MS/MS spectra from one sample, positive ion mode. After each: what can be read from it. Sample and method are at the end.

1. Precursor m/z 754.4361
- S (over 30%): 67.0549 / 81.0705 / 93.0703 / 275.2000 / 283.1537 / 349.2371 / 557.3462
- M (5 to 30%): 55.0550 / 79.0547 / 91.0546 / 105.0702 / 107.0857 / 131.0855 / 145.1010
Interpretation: Likely formula C39H60O13 ([M+NH4]+, ion C39H64NO13+). Collision energy 27.5.
Assigned peaks: 55.0550 C4H7+; 67.0549 C5H7+; 79.0547 C6H7+; 81.0705 C6H9+; 91.0546 C7H7+; 93.0703 C7H9+; 105.0702 C8H9+; 107.0857 C8H11+; 131.0855 C10H11+; 145.1010 C11H13+; 275.2000 C18H27O2+; 283.1537 C15H23O5+; 349.2371 C21H33O4+; 557.3462 C33H49O7+

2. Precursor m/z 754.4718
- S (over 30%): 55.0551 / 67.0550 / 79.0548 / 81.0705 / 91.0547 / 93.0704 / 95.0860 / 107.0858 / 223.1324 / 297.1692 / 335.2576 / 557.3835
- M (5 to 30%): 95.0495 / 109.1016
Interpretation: Fragments with one fitting formula: 109.1016 C8H13+, 107.0858 C8H11+, 95.0860 C7H11+, 95.0495 C6H7O+, 93.0704 C7H9+, 91.0547 C7H7+, 81.0705 C6H9+, 79.0548 C6H7+, 67.0550 C5H7+. Formula candidates: C40H68NO12+ (score 0.36, explains 95%). Collision energy 27.5.

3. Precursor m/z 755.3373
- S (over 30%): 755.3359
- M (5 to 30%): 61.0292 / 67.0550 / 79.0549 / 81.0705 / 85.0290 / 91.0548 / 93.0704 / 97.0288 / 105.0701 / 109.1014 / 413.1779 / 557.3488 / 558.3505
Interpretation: Fragments with one fitting formula: 109.1014 C8H13+, 105.0701 C8H9+, 97.0288 C5H5O2+, 93.0704 C7H9+, 91.0548 C7H7+, 85.0290 C4H5O2+, 81.0705 C6H9+, 79.0549 C6H7+, 67.0550 C5H7+, 61.0292 C2H5O2+. Collision energy 27.5.

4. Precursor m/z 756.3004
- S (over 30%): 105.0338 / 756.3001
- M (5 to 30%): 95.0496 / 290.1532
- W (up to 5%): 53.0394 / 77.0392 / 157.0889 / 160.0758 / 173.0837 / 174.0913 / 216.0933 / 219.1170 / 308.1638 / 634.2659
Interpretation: Fragments with one fitting formula: 95.0496 C6H7O+. Formula candidates: C42H46NO12+ (score 0.40, explains 96%). Collision energy 27.5.

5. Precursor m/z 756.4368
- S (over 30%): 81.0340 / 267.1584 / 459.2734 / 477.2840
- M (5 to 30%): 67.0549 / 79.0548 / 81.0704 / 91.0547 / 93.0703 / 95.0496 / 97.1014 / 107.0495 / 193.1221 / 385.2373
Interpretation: Fragments with one fitting formula: 107.0495 C7H7O+, 97.1014 C7H13+, 95.0496 C6H7O+, 93.0703 C7H9+, 91.0547 C7H7+, 81.0704 C6H9+, 81.0340 C5H5O+, 79.0548 C6H7+, 67.0549 C5H7+. Collision energy 27.5.

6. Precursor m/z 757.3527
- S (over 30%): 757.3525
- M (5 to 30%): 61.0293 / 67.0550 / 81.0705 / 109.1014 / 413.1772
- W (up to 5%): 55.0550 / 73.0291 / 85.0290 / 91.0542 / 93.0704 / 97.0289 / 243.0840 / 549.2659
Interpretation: Fragments with one fitting formula: 109.1014 C8H13+, 97.0289 C5H5O2+, 93.0704 C7H9+, 91.0542 C7H7+, 85.0290 C4H5O2+, 81.0705 C6H9+, 73.0291 C3H5O2+, 67.0550 C5H7+. Formula candidates: C42H54NaO11+ (score 0.08, explains 90%). Collision energy 27.5.

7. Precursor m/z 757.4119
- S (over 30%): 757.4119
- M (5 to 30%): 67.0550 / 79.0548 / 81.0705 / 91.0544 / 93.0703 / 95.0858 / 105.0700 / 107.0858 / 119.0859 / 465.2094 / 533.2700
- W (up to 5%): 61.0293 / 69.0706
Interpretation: Fragments with one fitting formula: 119.0859 C9H11+, 107.0858 C8H11+, 105.0700 C8H9+, 95.0858 C7H11+, 93.0703 C7H9+, 91.0544 C7H7+, 81.0705 C6H9+, 79.0548 C6H7+, 69.0706 C5H9+, 67.0550 C5H7+. Formula candidates: C40H62NaO12+ (score 0.17, explains 86%); C37H61N2O14+ (score 0.13, explains 84%). Collision energy 27.5.

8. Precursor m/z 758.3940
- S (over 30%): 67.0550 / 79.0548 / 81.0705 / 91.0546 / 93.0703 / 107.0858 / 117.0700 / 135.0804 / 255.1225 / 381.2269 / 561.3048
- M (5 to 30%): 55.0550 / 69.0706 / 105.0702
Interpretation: Likely formula C37H56O15 ([M+NH4]+, ion C37H60NO15+). Collision energy 27.5.
Assigned peaks: 55.0550 C4H7+; 67.0550 C5H7+; 69.0706 C5H9+; 79.0548 C6H7+; 81.0705 C6H9+; 91.0546 C7H7+; 93.0703 C7H9+; 105.0702 C8H9+; 107.0858 C8H11+; 117.0700 C9H9+; 135.0804 C9H11O+; 255.1225 C13H19O5+; 381.2269 C21H33O6+; 561.3048 C31H45O9+

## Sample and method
Species named by the depositors: Aconitum carmichaelii
Acquired on: Q Exactive
Project: Reference metabolome of Aconitum carmichaelii, several tissues, redundant spectra removed
